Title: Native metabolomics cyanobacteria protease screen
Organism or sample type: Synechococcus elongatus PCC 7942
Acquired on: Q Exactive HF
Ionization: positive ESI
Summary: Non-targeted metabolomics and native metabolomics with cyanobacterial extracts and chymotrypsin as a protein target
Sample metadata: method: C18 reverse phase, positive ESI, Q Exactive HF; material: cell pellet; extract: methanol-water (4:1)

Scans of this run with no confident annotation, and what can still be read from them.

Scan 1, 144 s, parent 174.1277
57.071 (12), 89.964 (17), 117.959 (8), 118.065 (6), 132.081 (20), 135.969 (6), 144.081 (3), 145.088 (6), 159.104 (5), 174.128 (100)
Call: [M+H]+ of C12H15N; best candidate, uncertain: 2,2,4-Trimethyl-1,2-dihydroquinoline, CC1=CC(C)(C)Nc2ccccc21.
Peak formulas, by exact mass: 57.071 = C4H9+; 118.065 = C8H8N+ (loss of C4H8); 132.081 = C9H10N+ (loss of C3H6); 144.081 = C10H10N+ (loss of C2H6); 145.088 = C10H11N+•; 159.104 = C11H13N+•; 174.128 = C12H16N+ (precursor)
Structure candidates for C12H15N [M+H]+, most likely first: 2,2,4-Trimethyl-1,2-dihydroquinoline, CC1=CC(C)(C)Nc2ccccc21 65%; 3-tert-butyl-1H-indole, CC(C)(C)c1c[nH]c2ccccc12 6%; 2-tert-butyl-3H-indole, CC(C)(C)C1=Nc2ccccc2C1 4%; not listed 25%

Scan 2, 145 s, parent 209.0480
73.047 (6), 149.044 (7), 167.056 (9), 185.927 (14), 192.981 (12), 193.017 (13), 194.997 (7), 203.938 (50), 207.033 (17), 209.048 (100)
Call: Reads as inorganic or metal-containing ion.

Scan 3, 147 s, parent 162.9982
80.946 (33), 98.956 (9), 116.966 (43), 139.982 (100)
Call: Reads as inorganic or metal-containing ion.

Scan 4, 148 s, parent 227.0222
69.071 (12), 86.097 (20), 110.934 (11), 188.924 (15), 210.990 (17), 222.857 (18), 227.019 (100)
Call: Reads as inorganic or metal-containing ion. A better scan would help confirm this.

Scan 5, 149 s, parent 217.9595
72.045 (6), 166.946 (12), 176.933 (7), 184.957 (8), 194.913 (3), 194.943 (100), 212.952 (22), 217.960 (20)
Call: Reads as inorganic or metal-containing ion.

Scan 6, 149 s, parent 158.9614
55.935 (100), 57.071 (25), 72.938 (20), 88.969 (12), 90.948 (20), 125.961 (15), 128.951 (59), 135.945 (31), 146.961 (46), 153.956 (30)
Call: Reads as inorganic or metal-containing ion.

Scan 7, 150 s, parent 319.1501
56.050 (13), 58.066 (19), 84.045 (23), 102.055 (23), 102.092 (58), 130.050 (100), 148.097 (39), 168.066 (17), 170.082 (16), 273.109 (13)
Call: C13H23N2O7+; most likely C13H22N2O7 as [M+H]+. No structure assigned.
Peak formulas, by exact mass: 56.050 = C3H6N+; 58.066 = C3H8N+; 84.045 = C4H6NO+; 102.055 = C4H8NO2+; 102.092 = C5H12NO+; 130.050 = C5H8NO3+; 148.097 = C6H14NO3+; 168.066 = C8H10NO3+; 170.082 = C8H12NO3+; 273.109 = C11H17N2O6+ (loss of C2H6O)

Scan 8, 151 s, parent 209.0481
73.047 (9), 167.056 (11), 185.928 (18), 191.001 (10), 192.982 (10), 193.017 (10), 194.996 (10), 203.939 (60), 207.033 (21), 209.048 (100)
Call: Reads as inorganic or metal-containing ion. A better scan would help confirm this.

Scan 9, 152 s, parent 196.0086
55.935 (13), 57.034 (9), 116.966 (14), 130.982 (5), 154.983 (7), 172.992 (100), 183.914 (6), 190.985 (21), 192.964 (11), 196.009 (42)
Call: Reads as inorganic or metal-containing ion.

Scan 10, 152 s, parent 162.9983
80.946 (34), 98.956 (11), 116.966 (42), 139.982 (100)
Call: Reads as inorganic or metal-containing ion.

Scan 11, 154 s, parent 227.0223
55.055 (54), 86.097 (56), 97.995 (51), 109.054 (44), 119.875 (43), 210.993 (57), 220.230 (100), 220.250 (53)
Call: Reads as inorganic or metal-containing ion. A better scan would help confirm this.

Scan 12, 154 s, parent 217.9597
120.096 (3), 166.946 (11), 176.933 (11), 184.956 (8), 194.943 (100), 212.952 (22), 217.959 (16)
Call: Reads as inorganic or metal-containing ion.

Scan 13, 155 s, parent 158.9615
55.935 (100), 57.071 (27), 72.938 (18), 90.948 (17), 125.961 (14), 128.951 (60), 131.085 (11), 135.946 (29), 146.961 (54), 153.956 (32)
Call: Reads as inorganic or metal-containing ion.

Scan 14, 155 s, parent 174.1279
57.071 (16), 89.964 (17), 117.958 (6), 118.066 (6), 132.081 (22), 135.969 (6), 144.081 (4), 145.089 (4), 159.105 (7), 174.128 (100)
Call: [M+H]+ of C12H15N; best candidate, uncertain: 2,2,4-Trimethyl-1,2-dihydroquinoline, CC1=CC(C)(C)Nc2ccccc21.
Peak formulas, by exact mass: 57.071 = C4H9+; 118.066 = C8H8N+ (loss of C4H8); 132.081 = C9H10N+ (loss of C3H6); 144.081 = C10H10N+ (loss of C2H6); 145.089 = C10H11N+•; 159.105 = C11H13N+•; 174.128 = C12H16N+ (precursor)
Structure candidates for C12H15N [M+H]+, most likely first: 2,2,4-Trimethyl-1,2-dihydroquinoline, CC1=CC(C)(C)Nc2ccccc21 65%; 3-tert-butyl-1H-indole, CC(C)(C)c1c[nH]c2ccccc12 6%; 2-tert-butyl-3H-indole, CC(C)(C)C1=Nc2ccccc2C1 4%; not listed 25%

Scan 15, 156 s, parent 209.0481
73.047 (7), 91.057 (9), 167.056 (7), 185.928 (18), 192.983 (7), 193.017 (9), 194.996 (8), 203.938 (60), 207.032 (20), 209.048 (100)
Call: Reads as inorganic or metal-containing ion.

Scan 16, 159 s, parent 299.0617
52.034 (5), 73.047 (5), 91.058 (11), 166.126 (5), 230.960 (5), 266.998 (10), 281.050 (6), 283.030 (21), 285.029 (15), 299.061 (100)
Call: Reads as metal adduct ion.

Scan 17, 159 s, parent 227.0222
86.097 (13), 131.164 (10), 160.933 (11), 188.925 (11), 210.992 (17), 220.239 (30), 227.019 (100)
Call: Reads as inorganic or metal-containing ion. A better scan would help confirm this.

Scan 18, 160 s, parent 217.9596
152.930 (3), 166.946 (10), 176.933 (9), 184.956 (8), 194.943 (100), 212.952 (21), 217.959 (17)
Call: Reads as inorganic or metal-containing ion.

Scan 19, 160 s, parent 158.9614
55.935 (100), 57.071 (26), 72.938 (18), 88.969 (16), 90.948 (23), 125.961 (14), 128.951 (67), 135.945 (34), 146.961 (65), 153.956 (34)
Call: Reads as inorganic or metal-containing ion.

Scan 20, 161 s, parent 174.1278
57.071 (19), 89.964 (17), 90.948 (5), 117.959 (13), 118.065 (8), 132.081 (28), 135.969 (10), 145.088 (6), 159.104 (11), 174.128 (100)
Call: [M+H]+ of C12H15N; best candidate, uncertain: 2,2,4-Trimethyl-1,2-dihydroquinoline, CC1=CC(C)(C)Nc2ccccc21.
Peak formulas, by exact mass: 57.071 = C4H9+; 118.065 = C8H8N+ (loss of C4H8); 132.081 = C9H10N+ (loss of C3H6); 145.088 = C10H11N+•; 159.104 = C11H13N+•; 174.128 = C12H16N+ (precursor)
Structure candidates for C12H15N [M+H]+, most likely first: 2,2,4-Trimethyl-1,2-dihydroquinoline, CC1=CC(C)(C)Nc2ccccc21 65%; 3-tert-butyl-1H-indole, CC(C)(C)c1c[nH]c2ccccc12 6%; 2-tert-butyl-3H-indole, CC(C)(C)C1=Nc2ccccc2C1 4%; not listed 25%

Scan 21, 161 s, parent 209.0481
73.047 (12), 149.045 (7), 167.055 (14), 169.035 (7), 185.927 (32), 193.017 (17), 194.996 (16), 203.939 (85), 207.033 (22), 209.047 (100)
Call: Reads as inorganic or metal-containing ion.

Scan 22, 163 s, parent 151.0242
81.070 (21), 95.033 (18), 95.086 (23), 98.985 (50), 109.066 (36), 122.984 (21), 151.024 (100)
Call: Ion formula probably C4H7O6+. Possibly formed in the source.

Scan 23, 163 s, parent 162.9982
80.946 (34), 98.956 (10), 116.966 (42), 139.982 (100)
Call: Reads as inorganic or metal-containing ion.

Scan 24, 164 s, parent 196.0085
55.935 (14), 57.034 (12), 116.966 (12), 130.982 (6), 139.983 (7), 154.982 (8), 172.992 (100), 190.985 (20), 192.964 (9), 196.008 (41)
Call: Reads as inorganic or metal-containing ion.

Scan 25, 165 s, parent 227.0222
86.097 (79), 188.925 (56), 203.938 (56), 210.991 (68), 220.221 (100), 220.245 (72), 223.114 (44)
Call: Reads as inorganic or metal-containing ion. A better scan would help confirm this.

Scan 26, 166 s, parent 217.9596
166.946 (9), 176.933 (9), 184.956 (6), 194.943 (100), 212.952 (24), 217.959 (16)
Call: Reads as inorganic or metal-containing ion.

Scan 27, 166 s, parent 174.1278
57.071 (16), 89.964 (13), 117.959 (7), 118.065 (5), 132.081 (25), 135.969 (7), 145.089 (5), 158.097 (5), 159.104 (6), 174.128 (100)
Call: [M+H]+ of C12H15N; best candidate, uncertain: 2,2,4-Trimethyl-1,2-dihydroquinoline, CC1=CC(C)(C)Nc2ccccc21.
Peak formulas, by exact mass: 57.071 = C4H9+; 118.065 = C8H8N+ (loss of C4H8); 132.081 = C9H10N+ (loss of C3H6); 145.089 = C10H11N+•; 158.097 = C11H12N+ (loss of CH4); 159.104 = C11H13N+•; 174.128 = C12H16N+ (precursor)
Structure candidates for C12H15N [M+H]+, most likely first: 2,2,4-Trimethyl-1,2-dihydroquinoline, CC1=CC(C)(C)Nc2ccccc21 64%; 3-tert-butyl-1H-indole, CC(C)(C)c1c[nH]c2ccccc12 6%; 2-tert-butyl-3H-indole, CC(C)(C)C1=Nc2ccccc2C1 4%; not listed 26%

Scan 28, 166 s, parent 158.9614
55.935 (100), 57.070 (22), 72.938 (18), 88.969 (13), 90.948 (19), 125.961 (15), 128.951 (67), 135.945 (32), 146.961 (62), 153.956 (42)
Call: Reads as inorganic or metal-containing ion.

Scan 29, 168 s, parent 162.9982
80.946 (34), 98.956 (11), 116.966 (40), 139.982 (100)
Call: Reads as inorganic or metal-containing ion.

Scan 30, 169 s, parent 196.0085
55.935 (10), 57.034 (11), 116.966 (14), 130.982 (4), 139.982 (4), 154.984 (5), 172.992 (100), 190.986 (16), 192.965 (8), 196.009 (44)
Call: Reads as inorganic or metal-containing ion.
